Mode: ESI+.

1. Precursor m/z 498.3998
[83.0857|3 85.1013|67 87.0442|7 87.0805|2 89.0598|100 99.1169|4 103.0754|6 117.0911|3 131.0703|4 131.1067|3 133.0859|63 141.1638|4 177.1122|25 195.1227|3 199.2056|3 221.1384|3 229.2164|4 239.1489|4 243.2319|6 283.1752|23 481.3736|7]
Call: Tentatively CCCCCCCCCCCOCCOCCOCCOCCOCCOCCOCCO or a related isomer (C25H52O8, [M+NH4]+). Class: Organooxygen compounds. Confidence 0.50. Eluted at 641 s.
Peaks: 85.1013 C6H13+; 87.0442 C4H7O2+; 89.0598 C4H9O2+; 99.1169 C7H15+; 103.0754 C5H11O2+; 133.0859 C6H13O3+; 141.1638 C10H21+; 177.1122 C8H17O4+; 243.2319 C15H31O2+; 283.1752 C12H27O7+; 481.3736 C25H53O8+

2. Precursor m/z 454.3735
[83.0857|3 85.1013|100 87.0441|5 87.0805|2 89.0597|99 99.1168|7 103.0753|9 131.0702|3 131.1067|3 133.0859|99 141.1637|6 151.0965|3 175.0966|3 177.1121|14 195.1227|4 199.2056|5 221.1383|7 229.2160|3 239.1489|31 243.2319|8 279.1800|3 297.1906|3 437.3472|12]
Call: Ion C23H52NO7+, likely [M+NH4]+ of C23H48O7; structure open. Class: Organooxygen compounds. Confidence 0.98. Eluted at 642 s.
Peaks: 85.1013 C6H13+; 87.0441 C4H7O2+; 89.0597 C4H9O2+; 99.1168 C7H15+; 103.0753 C5H11O2+; 133.0859 C6H13O3+; 141.1637 C10H21+; 177.1121 C8H17O4+; 199.2056 C13H27O+; 221.1383 C10H21O5+; 239.1489 C10H23O6+; 243.2319 C15H31O2+; 437.3472 C23H49O7+
Possible structures for C23H48O7 [M+NH4]+ (probability): CCCCCCCCCCCOCCOCCOCCOCCOCCOCCO: 0.10; CCCCCCCCCCOCC(C)OCCOCCOCCOCCOCCO (in silico): 0.10; none of these: 0.80

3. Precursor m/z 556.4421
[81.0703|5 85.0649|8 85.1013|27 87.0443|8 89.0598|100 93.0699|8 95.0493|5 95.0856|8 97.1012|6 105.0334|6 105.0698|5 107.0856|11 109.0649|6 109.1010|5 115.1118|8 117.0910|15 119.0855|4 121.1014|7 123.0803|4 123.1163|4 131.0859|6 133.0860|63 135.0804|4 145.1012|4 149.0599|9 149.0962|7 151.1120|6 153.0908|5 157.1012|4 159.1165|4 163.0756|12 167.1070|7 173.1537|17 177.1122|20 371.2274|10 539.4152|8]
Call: Ion C28H62NO9+, likely [M+NH4]+ of C28H58O9; structure open. Class: Organooxygen compounds. Confidence 0.90. Eluted at 642 s.
Peaks: 81.0703 C6H9+; 85.0649 C5H9O+; 85.1013 C6H13+; 87.0443 C4H7O2+; 89.0598 C4H9O2+; 93.0699 C7H9+; 95.0493 C6H7O+; 95.0856 C7H11+; 97.1012 C7H13+; 105.0334 C7H5O+; 105.0698 C8H9+; 107.0856 C8H11+; 109.0649 C7H9O+; 109.1010 C8H13+; 115.1118 C7H15O+; 117.0910 C6H13O2+; 119.0855 C9H11+; 123.0803 C8H11O+; 131.0859 C10H11+; 133.0860 C6H13O3+; 135.0804 C9H11O+; 145.1012 C11H13+; 149.0599 C9H9O2+; 149.0962 C10H13O+; 151.1120 C10H15O+; 153.0908 C9H13O2+; 159.1165 C12H15+; 163.0756 C10H11O2+; 167.1070 C10H15O2+; 173.1537 C10H21O2+; 177.1122 C8H17O4+; 371.2274 C16H35O9+; 539.4152 C28H59O9+
Possible structures for C28H58O9 [M+NH4]+ (probability): Octaethylene glycol monododecyl ether, CCCCCCCCCCCCOCCOCCOCCOCCOCCOCCOCCOCCO: 0.50; none of these: 0.50

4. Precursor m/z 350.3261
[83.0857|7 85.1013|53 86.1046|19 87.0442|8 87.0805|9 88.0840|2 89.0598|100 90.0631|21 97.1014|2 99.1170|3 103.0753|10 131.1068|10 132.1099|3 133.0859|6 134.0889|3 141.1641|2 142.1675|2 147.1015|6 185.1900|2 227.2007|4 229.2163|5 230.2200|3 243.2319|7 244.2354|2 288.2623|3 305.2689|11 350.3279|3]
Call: Ion C19H44NO4+, likely [M+NH4]+ of C19H40O4; structure open. Confidence 0.90. Eluted at 642 s.
Peaks: 83.0857 C6H11+; 85.1013 C6H13+; 87.0442 C4H7O2+; 87.0805 C5H11O+; 103.0753 C5H11O2+; 131.1068 C7H15O2+; 147.1015 C7H15O3+; 305.2689 C17H37O4+; 350.3279 C19H44NO4+ precursor

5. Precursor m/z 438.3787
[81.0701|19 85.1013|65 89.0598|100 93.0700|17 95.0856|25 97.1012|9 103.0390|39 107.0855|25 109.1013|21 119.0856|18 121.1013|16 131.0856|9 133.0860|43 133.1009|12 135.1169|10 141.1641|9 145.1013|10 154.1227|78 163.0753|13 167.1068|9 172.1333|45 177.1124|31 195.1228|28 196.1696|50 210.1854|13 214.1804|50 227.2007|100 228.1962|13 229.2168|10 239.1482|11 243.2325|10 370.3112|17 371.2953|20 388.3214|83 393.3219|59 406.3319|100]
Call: Tentative composition C23H52NO6+. A better scan would help confirm this. Confidence 0.74. Eluted at 644 s.
Peaks: 81.0701 C6H9+; 85.1013 C6H13+; 93.0700 C7H9+; 95.0856 C7H11+; 97.1012 C7H13+; 103.0390 C4H7O3+; 107.0855 C8H11+; 109.1013 C8H13+; 119.0856 C9H11+; 131.0856 C10H11+; 133.1009 C10H13+; 135.1169 C10H15+; 141.1641 C10H21+; 145.1013 C11H13+; 154.1227 C9H16NO+; 167.1068 C10H15O2+; 172.1333 C9H18NO2+; 195.1228 C8H19O5+; 196.1696 C12H22NO+; 210.1854 C13H24NO+; 214.1804 C12H24NO2+; 227.2007 C14H27O2+; 228.1962 C13H26NO2+; 229.2168 C14H29O2+; 239.1482 C10H23O6+; 393.3219 C21H45O6+

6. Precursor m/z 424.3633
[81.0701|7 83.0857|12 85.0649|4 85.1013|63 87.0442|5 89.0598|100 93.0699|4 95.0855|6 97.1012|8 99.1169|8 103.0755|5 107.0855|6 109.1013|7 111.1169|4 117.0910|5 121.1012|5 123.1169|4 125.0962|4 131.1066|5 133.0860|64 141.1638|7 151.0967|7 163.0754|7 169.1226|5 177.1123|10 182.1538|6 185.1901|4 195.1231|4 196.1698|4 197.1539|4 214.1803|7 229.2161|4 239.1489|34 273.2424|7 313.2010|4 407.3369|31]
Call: [M+NH4]+ of C22H46O6; probably Laureth-5, CCCCCCCCCCCCOCCOCCOCCOCCOCCO or a near isomer. Class: Organooxygen compounds. Confidence 0.78. Eluted at 646 s.
Peaks: 81.0701 C6H9+; 83.0857 C6H11+; 85.1013 C6H13+; 87.0442 C4H7O2+; 95.0855 C7H11+; 97.1012 C7H13+; 99.1169 C7H15+; 103.0755 C5H11O2+; 107.0855 C8H11+; 109.1013 C8H13+; 117.0910 C6H13O2+; 131.1066 C7H15O2+; 141.1638 C10H21+; 151.0967 C6H15O4+; 169.1226 C10H17O2+; 182.1538 C11H20NO+; 196.1698 C12H22NO+; 197.1539 C12H21O2+; 214.1803 C12H24NO2+; 229.2161 C14H29O2+; 239.1489 C10H23O6+; 407.3369 C22H47O6+
Possible structures for C22H46O6 [M+NH4]+ (probability): Laureth-5, CCCCCCCCCCCCOCCOCCOCCOCCOCCO: 0.78; none of these: 0.22

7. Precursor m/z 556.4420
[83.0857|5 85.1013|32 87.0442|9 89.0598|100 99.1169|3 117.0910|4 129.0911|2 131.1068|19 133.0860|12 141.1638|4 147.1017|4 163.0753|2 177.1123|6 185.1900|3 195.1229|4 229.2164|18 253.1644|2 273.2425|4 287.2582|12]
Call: Tentatively Octaethylene glycol monododecyl ether, CCCCCCCCCCCCOCCOCCOCCOCCOCCOCCOCCOCCO or a related isomer (C28H58O9, [M+NH4]+). Class: Organooxygen compounds. Confidence 0.51. Eluted at 648 s.
Peaks: 83.0857 C6H11+; 85.1013 C6H13+; 87.0442 C4H7O2+; 89.0598 C4H9O2+; 131.1068 C7H15O2+; 133.0860 C6H13O3+; 177.1123 C8H17O4+; 229.2164 C14H29O2+; 287.2582 C17H35O3+

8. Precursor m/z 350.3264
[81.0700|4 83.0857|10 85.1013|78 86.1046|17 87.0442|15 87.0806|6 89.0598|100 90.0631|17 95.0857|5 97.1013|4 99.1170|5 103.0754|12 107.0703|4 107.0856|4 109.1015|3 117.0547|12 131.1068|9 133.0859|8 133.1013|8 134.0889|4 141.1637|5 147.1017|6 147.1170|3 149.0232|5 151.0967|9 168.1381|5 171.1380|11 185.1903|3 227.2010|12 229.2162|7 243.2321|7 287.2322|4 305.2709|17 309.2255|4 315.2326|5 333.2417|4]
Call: Ion C19H44NO4+, likely [M+NH4]+ of C19H40O4; structure open. Confidence 0.89. Eluted at 648 s.
Peaks: 81.0700 C6H9+; 83.0857 C6H11+; 85.1013 C6H13+; 87.0442 C4H7O2+; 87.0806 C5H11O+; 95.0857 C7H11+; 97.1013 C7H13+; 99.1170 C7H15+; 103.0754 C5H11O2+; 107.0703 C4H11O3+; 107.0856 C8H11+; 117.0547 C5H9O3+; 131.1068 C7H15O2+; 133.1013 C10H13+; 141.1637 C10H21+; 147.1017 C7H15O3+; 151.0967 C6H15O4+; 168.1381 C10H18NO+; 171.1380 C10H19O2+

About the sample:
Source given for the study: environmental samples
Acquired on: Q Exactive
Study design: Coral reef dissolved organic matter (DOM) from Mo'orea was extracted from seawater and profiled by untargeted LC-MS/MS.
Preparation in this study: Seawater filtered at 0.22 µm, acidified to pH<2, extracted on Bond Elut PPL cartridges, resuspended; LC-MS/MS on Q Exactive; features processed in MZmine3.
Setting: coral reef, Mo'orea
Material: seawater DOM (PPL extract)
Method: Q Exactive LC-MS/MS, PPL extract
Title: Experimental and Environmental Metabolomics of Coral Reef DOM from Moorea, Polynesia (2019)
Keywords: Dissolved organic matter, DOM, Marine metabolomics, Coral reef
